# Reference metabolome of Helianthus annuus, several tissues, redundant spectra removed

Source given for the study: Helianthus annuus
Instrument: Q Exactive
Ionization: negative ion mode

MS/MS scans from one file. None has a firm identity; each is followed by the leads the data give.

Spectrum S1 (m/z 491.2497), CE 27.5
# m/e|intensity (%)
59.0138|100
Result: Tentative composition C23H39O11-. (p = 0.84).
Peak formulas, by exact mass: 59.0138 = C2H3O2-

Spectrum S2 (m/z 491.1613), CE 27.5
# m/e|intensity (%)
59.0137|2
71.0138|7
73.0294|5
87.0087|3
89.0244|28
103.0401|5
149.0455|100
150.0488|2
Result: Small ions: 103.0401 C4H7O3-, 89.0244 C3H5O3-, 73.0294 C3H5O2-, 71.0138 C3H3O2-.

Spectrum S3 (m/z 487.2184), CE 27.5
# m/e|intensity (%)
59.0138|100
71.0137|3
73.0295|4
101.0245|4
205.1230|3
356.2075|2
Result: Tentative composition C23H35O11-. (p = 0.83).
Peak formulas, by exact mass: 59.0138 = C2H3O2-

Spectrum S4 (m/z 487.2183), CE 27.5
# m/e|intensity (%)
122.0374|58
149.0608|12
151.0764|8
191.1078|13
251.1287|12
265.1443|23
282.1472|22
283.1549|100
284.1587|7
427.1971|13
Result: Tentative composition C23H35O11-. (p = 0.87).
Peak formulas, by exact mass: 122.0374 = C7H6O2-• | 149.0608 = C9H9O2- | 151.0764 = C9H11O2- | 191.1078 = C12H15O2- | 251.1287 = C14H19O4- | 265.1443 = C15H21O4- | 282.1472 = C15H22O5-•

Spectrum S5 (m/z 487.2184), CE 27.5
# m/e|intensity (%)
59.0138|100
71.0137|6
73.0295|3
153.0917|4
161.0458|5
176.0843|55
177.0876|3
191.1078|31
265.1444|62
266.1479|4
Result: Tentative composition C23H35O11-. (p = 0.90).
Peak formulas, by exact mass: 59.0138 = C2H3O2- | 71.0137 = C3H3O2- | 161.0458 = C6H9O5- | 176.0843 = C11H12O2-• | 191.1078 = C12H15O2- | 265.1444 = C15H21O4-

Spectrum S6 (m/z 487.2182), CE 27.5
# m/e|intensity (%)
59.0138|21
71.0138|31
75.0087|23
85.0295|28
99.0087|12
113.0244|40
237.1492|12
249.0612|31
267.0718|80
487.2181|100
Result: C23H35O11-; most likely C23H36O11 as [M-H]-. No structure assigned. (p = 0.93).
Peak formulas, by exact mass: 59.0138 = C2H3O2- | 71.0138 = C3H3O2- | 75.0087 = C2H3O3- | 85.0295 = C4H5O2- | 99.0087 = C4H3O3- | 113.0244 = C5H5O3- | 487.2181 = C23H35O11- precursor

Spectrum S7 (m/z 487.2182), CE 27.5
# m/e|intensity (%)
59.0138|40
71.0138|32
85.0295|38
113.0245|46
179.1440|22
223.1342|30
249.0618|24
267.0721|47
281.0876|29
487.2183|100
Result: C23H35O11-; most likely C23H36O11 as [M-H]-. No structure assigned. (p = 0.90).
Peak formulas, by exact mass: 59.0138 = C2H3O2- | 71.0138 = C3H3O2- | 85.0295 = C4H5O2- | 113.0245 = C5H5O3- | 179.1440 = C12H19O- | 223.1342 = C13H19O3- | 249.0618 = C9H13O8- | 267.0721 = C9H15O9- | 487.2183 = C23H35O11- precursor

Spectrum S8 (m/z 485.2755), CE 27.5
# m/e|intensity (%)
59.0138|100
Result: Tentative composition C25H41O9-. (p = 0.74).
Peak formulas, by exact mass: 59.0138 = C2H3O2-

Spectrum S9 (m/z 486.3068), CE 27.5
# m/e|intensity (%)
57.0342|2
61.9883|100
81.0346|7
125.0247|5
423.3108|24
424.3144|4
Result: Tentative composition C25H44NO8-. (p = 0.81).
Peak formulas, by exact mass: 81.0346 = C5H5O- | 125.0247 = C6H5O3-

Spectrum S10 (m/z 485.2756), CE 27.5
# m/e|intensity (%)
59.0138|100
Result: Tentative composition C25H41O9-. (p = 0.76).
Peak formulas, by exact mass: 59.0138 = C2H3O2-

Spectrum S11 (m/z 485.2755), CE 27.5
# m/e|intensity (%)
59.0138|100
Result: Tentative composition C25H41O9-. (p = 0.74).
Peak formulas, by exact mass: 59.0138 = C2H3O2-

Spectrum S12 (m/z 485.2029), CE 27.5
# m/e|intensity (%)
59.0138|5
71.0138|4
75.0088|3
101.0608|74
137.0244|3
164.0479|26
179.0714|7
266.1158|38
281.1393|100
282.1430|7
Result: Tentative composition C23H33O11-. (p = 0.73).
Peak formulas, by exact mass: 59.0138 = C2H3O2- | 101.0608 = C5H9O2- | 164.0479 = C9H8O3-• | 179.0714 = C10H11O3- | 281.1393 = C15H21O5-

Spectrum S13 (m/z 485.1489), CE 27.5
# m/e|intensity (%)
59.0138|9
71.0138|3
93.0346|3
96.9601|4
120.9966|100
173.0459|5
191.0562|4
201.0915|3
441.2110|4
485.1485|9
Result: Tentative composition C22H29O10S-. (p = 0.54).
Peak formulas, by exact mass: 59.0138 = C2H3O2- | 96.9601 = HO4S- | 120.9966 = C3H5O3S- | 173.0459 = C7H9O5- | 191.0562 = C7H11O6- | 485.1485 = C22H29O10S- precursor

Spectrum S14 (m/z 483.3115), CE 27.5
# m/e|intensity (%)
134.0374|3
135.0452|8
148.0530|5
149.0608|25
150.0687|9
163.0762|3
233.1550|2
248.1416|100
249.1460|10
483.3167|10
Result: Tentative composition C30H43O5-. (p = 0.82).
Peak formulas, by exact mass: 135.0452 = C8H7O2- | 149.0608 = C9H9O2- | 248.1416 = C15H20O3-• | 483.3167 = C30H43O5- precursor

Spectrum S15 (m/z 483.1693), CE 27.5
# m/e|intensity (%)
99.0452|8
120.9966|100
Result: Tentative formulas, best first: C23H31O9S- (87% of fragment height). The first would be C23H32O9S as [M-H]-. If C23H31O9S-: fragment formulas: 120.9966 C3H5O3S-, 99.0452 C5H7O2-.

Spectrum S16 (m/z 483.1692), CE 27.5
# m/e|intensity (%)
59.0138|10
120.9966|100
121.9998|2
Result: Small ions: 59.0138 C2H3O2-. Tentative formulas, best first: C23H31O9S- (93% of fragment height).

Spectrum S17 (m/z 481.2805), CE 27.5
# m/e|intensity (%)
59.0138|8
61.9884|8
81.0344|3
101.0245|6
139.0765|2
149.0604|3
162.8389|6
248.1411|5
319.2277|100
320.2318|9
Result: C26H41O8-; most likely C26H42O8 as [M-H]-. No structure assigned.

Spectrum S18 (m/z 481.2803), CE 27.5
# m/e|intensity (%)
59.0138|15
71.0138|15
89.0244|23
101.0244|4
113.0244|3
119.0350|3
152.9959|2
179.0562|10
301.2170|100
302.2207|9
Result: Neutral losses: C6H12O6 to 301.2170. Small ions: 89.0244 C3H5O3-, 71.0138 C3H3O2-, 59.0138 C2H3O2-.

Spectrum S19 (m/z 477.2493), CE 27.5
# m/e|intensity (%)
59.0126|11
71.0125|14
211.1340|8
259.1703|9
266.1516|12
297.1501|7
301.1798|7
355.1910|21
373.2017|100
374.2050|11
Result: Tentative composition C26H37O8-.

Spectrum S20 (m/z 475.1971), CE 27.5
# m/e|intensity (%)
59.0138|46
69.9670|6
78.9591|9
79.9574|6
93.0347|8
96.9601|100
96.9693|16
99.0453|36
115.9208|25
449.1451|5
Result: Small ions: 99.0453 C5H7O2-, 93.0347 C6H5O-, 59.0138 C2H3O2-.

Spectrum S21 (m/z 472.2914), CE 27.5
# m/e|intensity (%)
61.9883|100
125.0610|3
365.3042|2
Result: Tentative composition C24H42NO8-. (p = 0.68)

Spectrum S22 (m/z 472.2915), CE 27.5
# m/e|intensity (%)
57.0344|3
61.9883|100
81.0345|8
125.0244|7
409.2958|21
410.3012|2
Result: Small ions: 125.0244 C6H5O3-, 81.0345 C5H5O-.

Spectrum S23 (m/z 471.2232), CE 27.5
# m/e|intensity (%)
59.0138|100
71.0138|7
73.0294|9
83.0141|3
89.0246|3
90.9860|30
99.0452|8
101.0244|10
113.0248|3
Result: Small ions: 101.0244 C4H5O3-, 99.0452 C5H7O2-, 73.0294 C3H5O2-, 71.0138 C3H3O2-, 59.0138 C2H3O2-.

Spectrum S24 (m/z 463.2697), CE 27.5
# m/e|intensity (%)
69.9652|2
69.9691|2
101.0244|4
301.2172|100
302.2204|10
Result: C26H39O7-; most likely C26H40O7 as [M-H]-. No structure assigned.

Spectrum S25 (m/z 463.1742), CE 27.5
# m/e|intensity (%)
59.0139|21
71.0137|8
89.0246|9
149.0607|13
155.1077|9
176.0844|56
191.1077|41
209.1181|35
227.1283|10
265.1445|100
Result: Tentative composition C21H32ClO9-. (p = 0.80).
Peak formulas, by exact mass: 59.0139 = C2H3O2- | 71.0137 = C3H3O2- | 89.0246 = C3H5O3- | 149.0607 = C9H9O2- | 155.1077 = C9H15O2- | 176.0844 = C11H12O2-• | 191.1077 = C12H15O2- | 209.1181 = C12H17O3- | 265.1445 = C15H21O4-

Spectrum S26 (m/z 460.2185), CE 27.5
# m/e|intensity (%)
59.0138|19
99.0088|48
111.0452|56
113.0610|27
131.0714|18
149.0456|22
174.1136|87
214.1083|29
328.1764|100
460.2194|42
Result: Neutral losses: C5H8O4 to 328.1764. Small ions: 131.0714 C6H11O3-, 113.0610 C6H9O2-, 111.0452 C6H7O2-, 99.0088 C4H3O3-, 59.0138 C2H3O2-.

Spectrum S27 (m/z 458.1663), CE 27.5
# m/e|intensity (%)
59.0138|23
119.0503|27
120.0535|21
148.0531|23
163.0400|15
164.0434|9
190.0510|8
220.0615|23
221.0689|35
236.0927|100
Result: Small ions: 119.0503 C8H7O-, 59.0138 C2H3O2-.

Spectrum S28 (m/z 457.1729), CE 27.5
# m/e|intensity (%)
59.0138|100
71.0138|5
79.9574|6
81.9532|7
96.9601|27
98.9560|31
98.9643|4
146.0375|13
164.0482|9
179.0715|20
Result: Reads as magnesium adduct ion (MgC18H31N3O7S-). (p = 0.51)

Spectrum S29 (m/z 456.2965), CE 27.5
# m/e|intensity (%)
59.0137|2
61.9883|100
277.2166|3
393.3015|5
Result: Tentative composition C24H42NO7-. (p = 0.81)

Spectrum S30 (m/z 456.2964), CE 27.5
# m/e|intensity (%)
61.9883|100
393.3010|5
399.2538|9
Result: Tentative composition C24H42NO7-. (p = 0.81)
